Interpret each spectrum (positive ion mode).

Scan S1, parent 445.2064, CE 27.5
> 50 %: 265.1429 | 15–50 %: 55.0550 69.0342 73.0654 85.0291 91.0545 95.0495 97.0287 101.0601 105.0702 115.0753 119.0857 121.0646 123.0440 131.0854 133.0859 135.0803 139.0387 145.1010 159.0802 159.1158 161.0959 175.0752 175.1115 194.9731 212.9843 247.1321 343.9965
Precursor loses C6H12O6 to 265.1429. Likely dihydrophaseic acid 4-O-glucoside, CC(C=CC1(O)C2(C)COC1(C)CC(OC1OC(CO)C(O)C(O)C1O)C2)=CC(=O)O or a close isomer (C21H32O10, [M+H]+). Estimated probability 0.75.
Chance of each structure for C21H32O10 [M+H]+: dihydrophaseic acid 4-O-glucoside, CC(C=CC1(O)C2(C)COC1(C)CC(OC1OC(CO)C(O)C(O)C1O)C2)=CC(=O)O 36% | not listed 64%

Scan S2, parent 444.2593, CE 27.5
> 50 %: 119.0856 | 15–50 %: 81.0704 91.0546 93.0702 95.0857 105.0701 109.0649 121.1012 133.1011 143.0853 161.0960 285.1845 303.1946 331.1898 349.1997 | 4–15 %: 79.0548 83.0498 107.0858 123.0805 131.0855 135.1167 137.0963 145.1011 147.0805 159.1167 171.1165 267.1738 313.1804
Ion C22H38NO8+, likely [M+NH4]+ of C22H34O8; structure open. Estimated probability 0.81.

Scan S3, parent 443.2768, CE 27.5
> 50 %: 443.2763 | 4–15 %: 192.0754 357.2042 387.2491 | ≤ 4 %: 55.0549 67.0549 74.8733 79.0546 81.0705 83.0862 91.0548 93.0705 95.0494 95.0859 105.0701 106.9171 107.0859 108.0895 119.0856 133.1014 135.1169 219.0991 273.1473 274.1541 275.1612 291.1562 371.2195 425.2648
Ion formula probably C25H40NaO5+. Estimated probability 0.61.

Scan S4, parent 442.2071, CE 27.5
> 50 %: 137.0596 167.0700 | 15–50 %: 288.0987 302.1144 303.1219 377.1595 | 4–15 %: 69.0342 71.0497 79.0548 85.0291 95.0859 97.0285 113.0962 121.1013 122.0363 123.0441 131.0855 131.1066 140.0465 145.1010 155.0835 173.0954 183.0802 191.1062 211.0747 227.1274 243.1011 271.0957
Ion formula probably C21H32NO9+. Estimated probability 0.59.

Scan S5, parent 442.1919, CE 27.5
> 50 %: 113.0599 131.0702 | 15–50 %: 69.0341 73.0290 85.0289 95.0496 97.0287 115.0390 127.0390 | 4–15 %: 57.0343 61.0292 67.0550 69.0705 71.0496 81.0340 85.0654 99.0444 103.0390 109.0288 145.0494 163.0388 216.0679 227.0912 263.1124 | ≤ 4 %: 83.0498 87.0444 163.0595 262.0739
Small ions: 131.0702 C6H11O3+, 113.0599 C6H9O2+, 97.0287 C5H5O2+. Tentative formulas, best first: C17H32NO12+, score 0.86. Top candidate: [M+NH4]+ of C17H28O12. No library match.

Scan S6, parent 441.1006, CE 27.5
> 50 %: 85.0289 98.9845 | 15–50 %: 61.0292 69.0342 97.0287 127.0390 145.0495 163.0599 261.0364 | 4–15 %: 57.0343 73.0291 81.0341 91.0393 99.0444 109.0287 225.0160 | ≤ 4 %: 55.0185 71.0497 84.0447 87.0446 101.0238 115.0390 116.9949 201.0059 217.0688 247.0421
Ion C12H26O15P+, likely [M+H]+ of C12H25O15P; structure open. Estimated probability 0.86.

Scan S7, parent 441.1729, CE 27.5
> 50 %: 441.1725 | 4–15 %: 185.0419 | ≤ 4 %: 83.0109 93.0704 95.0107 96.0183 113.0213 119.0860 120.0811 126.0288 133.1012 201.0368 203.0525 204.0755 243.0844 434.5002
Tentative formulas, best first: C19H30NaO10+, score 0.63. Top candidate: [M+Na]+ of C19H30O10. Under C19H30NaO10+: peaks explained: 185.0419 C6H10NaO5+, 113.0213 C3H6NaO3+, 95.0107 C3H4NaO2+. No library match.

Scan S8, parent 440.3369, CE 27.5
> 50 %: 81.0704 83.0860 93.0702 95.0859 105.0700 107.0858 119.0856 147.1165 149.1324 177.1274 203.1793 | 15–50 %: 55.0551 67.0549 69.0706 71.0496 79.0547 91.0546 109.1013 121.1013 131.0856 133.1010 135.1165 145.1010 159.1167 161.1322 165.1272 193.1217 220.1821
Main product ions: 203.1793 C15H23+, 93.0702 C7H9+, 83.0860 C6H11+. Ion C25H46NO5+, likely [M+NH4]+ of C25H42O5; structure open. Estimated probability 0.85.

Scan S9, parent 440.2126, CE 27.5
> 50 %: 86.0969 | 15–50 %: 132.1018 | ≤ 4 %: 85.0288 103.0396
Ion C18H34NO11+, likely [M+H]+ of C18H33NO11; structure open. Estimated probability 0.85.

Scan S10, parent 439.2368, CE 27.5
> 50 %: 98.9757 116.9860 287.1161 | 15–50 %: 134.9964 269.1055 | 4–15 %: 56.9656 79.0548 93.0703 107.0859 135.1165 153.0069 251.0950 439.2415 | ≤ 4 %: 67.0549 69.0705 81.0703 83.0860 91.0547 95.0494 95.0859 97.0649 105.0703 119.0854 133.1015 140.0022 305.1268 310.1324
Small ions: 135.1165 C10H15+, 107.0859 C8H11+, 93.0703 C7H9+. No formula scored well. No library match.

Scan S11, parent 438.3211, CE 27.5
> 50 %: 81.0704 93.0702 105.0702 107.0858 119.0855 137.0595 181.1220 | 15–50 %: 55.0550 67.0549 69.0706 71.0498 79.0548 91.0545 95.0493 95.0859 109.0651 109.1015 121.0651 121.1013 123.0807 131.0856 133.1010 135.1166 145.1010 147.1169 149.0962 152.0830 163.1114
Ion C25H44NO5+, likely [M+NH4]+ of C25H40O5; structure open. Estimated probability 0.85.
Chance of each structure for C25H40O5 [M+NH4]+: Tricholopardin A, CC1=C(C=O)C(C)(C)C(CCC2CCC3(OC2)OC2(O)CCC3(C)OC2(C)C)CC1 7% | CC(C)CC(=O)OCC1(O)CC23CCC4C(C)(C(=O)O)CCCC4(C)C2CCC1C3 5% | not listed 88%

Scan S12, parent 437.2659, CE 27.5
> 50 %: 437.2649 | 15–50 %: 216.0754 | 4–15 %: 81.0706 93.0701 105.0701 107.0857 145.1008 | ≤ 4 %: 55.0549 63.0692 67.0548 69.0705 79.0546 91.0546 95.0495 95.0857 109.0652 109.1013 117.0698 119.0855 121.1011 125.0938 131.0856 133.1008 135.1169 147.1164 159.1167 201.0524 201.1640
Tentative formulas, best first: C21H42O7P+, score 0.54; C26H38NaO4+, score 0.11. Top candidate: [M+H]+ of C21H41O7P. Under C21H42O7P+: fragment formulas: 105.0701 C8H9+, 93.0701 C7H9+. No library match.

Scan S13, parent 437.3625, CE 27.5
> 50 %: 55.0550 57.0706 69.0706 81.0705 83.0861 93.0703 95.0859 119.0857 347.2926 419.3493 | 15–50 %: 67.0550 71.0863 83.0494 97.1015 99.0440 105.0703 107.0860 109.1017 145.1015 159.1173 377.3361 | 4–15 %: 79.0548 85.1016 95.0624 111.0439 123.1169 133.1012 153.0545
Fragment formulas: 119.0857 C9H11+, 95.0859 C7H11+, 83.0861 C6H11+, 69.0706 C5H9+. Composition C27H49O4+; not identified further. Estimated probability 1.00.

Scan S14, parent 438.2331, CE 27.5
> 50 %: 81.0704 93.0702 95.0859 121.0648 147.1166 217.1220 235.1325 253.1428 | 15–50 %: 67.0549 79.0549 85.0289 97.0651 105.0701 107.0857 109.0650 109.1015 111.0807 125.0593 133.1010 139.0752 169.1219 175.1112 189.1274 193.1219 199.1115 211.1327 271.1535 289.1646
Ion C19H36NO10+, likely [M+NH4]+ of C19H32O10; structure open. Estimated probability 0.98.
Chance of each structure for C19H32O10 [M+NH4]+: CC(CC=CCC(C)C(CC(=O)O)OC1OCC(O)C(O)C1O)C(O)CC(=O)O (in silico) 12% | not listed 88%

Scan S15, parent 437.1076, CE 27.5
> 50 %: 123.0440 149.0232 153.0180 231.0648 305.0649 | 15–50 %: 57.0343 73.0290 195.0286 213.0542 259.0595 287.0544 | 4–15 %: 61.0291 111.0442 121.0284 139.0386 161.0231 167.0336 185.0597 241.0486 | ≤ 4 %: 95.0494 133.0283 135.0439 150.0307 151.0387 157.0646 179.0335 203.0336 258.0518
Precursor loses C5H8O4 to 305.0649. [M+H]+ of C20H20O11; a weak lead is taxifolin 3-O-xylopyranoside, O=C1c2c(O)cc(O)cc2OC(c2ccc(O)c(O)c2)C1OC1OCC(O)C(O)C1O or something close to it. Estimated probability 0.51.
Chance of each structure for C20H20O11 [M+H]+: taxifolin 3-O-xylopyranoside, O=C1c2c(O)cc(O)cc2OC(c2ccc(O)c(O)c2)C1OC1OCC(O)C(O)C1O 35% | not listed 65%

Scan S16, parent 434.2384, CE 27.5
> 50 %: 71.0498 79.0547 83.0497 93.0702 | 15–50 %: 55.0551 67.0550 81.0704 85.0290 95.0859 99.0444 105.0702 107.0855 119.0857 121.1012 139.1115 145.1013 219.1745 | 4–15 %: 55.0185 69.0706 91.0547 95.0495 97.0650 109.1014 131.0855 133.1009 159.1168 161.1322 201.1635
Ion formula probably C20H36NO9+. Estimated probability 0.65.

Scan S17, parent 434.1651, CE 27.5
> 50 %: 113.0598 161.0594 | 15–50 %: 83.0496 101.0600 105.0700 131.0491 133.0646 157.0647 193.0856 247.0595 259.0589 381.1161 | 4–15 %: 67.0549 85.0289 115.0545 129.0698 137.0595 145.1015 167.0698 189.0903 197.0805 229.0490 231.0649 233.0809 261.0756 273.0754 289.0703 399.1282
Precursor loses H2O + NH3 to 399.1282. Ion C18H28NO11+, likely [M+NH4]+ of C18H24O11; structure open. Estimated probability 0.89.

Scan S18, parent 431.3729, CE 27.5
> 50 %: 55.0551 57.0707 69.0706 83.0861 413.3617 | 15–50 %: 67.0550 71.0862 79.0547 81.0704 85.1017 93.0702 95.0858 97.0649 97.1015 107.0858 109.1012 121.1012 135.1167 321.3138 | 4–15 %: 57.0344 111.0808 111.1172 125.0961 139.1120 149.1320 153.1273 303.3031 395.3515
Assigned ions: 83.0861 C6H11+, 69.0706 C5H9+, 57.0707 C4H9+. Composition C25H51O5+; not identified further. Estimated probability 1.00.

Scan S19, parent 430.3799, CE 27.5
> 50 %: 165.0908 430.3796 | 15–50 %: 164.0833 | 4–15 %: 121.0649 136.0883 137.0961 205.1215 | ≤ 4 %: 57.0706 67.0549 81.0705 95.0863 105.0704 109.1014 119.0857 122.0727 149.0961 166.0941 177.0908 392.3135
Small ions: 137.0961 C9H13O+, 121.0649 C8H9O+. No formula scored well. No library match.

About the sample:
Organism listed for the study: Illicium henryi
Acquired on: Q Exactive
Project: Reference metabolome of Illicium henryi, several tissues, redundant spectra removed
